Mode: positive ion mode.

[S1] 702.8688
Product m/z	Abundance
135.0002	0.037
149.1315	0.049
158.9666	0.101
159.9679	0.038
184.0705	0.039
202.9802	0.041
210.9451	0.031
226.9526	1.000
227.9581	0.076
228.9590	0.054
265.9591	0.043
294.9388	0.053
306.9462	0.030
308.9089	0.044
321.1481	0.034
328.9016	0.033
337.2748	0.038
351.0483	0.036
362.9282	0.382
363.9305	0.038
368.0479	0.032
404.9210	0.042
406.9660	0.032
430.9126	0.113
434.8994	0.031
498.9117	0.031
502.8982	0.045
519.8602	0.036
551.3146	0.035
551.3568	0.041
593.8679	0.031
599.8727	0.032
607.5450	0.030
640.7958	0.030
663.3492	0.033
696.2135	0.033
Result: Likely salt cluster ion: C7H14O21P2Na9+. It comes off at 11.3 min.

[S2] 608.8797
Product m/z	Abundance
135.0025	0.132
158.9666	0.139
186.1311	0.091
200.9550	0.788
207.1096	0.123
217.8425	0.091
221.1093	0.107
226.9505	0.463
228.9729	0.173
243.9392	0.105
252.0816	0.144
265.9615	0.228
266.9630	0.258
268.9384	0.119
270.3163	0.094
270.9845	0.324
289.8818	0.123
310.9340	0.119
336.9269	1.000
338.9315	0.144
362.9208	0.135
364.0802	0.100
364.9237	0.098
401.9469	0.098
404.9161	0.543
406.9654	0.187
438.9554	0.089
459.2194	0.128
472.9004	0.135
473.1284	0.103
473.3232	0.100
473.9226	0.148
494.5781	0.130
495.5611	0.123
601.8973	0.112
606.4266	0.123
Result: Likely inorganic or metal-containing ion. It comes off at 10.9 min.

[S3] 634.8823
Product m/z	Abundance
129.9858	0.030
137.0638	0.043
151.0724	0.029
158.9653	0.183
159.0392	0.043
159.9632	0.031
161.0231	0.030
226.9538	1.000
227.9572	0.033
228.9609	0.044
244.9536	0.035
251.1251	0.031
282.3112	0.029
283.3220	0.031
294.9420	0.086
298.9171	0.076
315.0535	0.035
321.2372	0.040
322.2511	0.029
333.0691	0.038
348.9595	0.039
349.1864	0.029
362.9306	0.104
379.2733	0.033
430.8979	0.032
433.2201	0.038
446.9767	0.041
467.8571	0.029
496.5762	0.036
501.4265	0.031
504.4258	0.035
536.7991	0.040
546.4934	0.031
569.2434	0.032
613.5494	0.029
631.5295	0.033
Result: Likely inorganic or metal-containing ion. A better scan would help confirm this. It comes off at 10.9 min.

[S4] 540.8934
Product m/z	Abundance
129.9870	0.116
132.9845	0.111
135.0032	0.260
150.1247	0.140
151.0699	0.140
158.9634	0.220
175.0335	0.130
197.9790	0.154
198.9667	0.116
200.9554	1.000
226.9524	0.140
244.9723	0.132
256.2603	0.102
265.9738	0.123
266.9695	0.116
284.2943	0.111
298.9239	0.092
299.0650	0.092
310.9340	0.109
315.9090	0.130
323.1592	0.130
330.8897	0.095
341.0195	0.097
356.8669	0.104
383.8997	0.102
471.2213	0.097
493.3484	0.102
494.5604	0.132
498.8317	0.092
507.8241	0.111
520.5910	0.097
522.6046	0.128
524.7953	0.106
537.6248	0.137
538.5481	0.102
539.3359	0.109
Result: Likely inorganic or metal-containing ion. It comes off at 11.5 min.

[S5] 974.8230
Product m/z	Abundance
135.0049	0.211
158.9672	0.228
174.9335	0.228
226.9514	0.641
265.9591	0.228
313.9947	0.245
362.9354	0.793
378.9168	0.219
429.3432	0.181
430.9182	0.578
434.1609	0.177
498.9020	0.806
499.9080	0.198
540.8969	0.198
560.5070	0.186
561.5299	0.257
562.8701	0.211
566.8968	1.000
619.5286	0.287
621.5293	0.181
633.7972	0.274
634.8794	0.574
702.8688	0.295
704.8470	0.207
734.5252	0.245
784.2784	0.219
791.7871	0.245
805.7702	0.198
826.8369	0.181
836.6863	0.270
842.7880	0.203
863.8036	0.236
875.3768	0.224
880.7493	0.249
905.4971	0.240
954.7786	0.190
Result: Tentative composition C63H108NO6+. Much of the strong signal is not assigned to this ion. It comes off at 11.1 min.

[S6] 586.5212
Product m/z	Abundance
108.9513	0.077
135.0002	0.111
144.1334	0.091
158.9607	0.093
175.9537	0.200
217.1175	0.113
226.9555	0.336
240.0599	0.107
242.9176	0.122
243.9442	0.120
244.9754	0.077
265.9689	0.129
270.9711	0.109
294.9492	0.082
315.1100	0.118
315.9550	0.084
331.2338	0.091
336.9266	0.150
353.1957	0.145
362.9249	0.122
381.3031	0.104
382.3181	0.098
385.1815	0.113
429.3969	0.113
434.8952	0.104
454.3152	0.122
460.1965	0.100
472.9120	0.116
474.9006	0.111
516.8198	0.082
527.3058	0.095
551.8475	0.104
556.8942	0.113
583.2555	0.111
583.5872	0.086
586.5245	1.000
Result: Likely inorganic or metal-containing ion. It comes off at 11.1 min.

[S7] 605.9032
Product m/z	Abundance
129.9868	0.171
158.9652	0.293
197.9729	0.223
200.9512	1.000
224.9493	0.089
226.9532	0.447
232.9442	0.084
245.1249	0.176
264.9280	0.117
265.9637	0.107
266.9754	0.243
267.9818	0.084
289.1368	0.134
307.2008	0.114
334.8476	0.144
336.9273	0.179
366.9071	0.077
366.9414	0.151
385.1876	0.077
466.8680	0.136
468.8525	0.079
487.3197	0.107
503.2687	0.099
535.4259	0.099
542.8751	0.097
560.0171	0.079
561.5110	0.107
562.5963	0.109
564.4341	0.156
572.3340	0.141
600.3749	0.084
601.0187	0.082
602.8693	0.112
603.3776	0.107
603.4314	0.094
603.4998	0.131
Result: Likely inorganic or metal-containing ion. It comes off at 11.0 min.

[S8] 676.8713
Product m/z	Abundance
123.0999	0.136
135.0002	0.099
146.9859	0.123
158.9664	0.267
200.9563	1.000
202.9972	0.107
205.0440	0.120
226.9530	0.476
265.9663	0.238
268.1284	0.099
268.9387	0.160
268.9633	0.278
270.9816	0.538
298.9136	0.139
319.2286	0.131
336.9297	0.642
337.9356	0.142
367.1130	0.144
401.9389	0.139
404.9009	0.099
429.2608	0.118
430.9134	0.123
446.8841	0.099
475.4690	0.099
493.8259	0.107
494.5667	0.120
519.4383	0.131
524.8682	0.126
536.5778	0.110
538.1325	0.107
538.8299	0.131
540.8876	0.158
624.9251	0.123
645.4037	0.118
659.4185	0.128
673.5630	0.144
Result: Likely inorganic or metal-containing ion. It comes off at 10.8 min.

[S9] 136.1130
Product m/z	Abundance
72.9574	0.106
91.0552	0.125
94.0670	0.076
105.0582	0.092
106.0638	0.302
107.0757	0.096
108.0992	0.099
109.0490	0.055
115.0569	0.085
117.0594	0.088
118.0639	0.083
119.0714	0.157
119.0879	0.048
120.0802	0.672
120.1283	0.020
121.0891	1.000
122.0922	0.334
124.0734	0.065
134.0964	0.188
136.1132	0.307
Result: Tentative composition C9H14N+. The call may need more than this one scan. It comes off at 11.2 min.

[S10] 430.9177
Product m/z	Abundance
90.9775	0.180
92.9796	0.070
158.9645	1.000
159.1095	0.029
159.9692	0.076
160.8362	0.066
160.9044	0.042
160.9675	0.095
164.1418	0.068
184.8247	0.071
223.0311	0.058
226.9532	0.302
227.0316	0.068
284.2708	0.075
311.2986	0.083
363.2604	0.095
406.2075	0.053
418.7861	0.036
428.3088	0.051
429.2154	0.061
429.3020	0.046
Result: Likely inorganic or metal-containing ion. It comes off at 11.2 min.

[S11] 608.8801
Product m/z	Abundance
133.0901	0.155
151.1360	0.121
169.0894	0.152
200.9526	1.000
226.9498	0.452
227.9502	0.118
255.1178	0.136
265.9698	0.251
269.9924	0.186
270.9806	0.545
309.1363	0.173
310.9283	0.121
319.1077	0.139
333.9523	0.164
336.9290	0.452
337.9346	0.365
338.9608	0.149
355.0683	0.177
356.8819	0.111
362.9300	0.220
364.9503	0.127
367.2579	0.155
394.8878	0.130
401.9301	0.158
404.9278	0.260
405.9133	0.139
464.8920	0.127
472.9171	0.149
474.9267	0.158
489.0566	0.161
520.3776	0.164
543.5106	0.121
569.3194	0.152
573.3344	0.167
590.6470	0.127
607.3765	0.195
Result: Likely inorganic or metal-containing ion. It comes off at 11.2 min.

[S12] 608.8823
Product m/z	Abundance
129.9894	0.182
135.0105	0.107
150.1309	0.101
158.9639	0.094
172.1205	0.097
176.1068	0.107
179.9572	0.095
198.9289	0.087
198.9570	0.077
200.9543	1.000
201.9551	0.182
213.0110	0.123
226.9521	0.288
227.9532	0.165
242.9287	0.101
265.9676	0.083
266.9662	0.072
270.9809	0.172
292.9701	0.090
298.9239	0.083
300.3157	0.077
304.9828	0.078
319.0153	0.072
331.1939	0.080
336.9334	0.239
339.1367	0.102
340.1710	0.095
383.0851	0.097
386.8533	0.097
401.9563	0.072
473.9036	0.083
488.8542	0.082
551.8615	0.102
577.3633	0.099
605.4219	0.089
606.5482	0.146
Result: Likely inorganic or metal-containing ion. It comes off at 11.4 min.

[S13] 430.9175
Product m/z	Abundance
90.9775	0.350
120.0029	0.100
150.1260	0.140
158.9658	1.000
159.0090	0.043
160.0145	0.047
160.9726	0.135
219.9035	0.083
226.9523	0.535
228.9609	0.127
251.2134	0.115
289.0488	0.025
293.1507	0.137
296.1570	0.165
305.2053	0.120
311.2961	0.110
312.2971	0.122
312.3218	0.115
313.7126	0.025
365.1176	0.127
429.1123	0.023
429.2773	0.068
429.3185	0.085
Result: Likely inorganic or metal-containing ion. A better scan would help confirm this. It comes off at 11.1 min.

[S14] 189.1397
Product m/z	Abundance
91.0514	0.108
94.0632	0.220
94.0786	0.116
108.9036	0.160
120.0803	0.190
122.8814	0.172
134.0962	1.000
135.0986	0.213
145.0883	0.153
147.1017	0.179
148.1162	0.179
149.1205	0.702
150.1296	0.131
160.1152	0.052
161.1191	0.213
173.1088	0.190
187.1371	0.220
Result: Ion formula C12H17N2+; adduct and structure open. A better scan would help confirm this. It comes off at 11.1 min.

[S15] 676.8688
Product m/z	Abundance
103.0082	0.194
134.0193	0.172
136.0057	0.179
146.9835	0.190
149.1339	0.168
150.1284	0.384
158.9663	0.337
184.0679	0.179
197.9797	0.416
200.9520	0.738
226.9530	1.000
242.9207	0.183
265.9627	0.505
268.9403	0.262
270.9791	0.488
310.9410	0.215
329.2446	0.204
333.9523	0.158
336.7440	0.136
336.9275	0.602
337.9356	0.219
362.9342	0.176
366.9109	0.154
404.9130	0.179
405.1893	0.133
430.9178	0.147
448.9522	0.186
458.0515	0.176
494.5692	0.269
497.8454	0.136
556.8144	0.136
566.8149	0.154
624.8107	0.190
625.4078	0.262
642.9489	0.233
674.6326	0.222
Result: Likely inorganic or metal-containing ion. It comes off at 10.9 min.

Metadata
Sample origin: Homo sapiens
Instrument: maXis
Preparation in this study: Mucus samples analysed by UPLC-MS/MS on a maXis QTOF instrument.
Material: sinus mucus
Title: CF sinusitis samples
Accession: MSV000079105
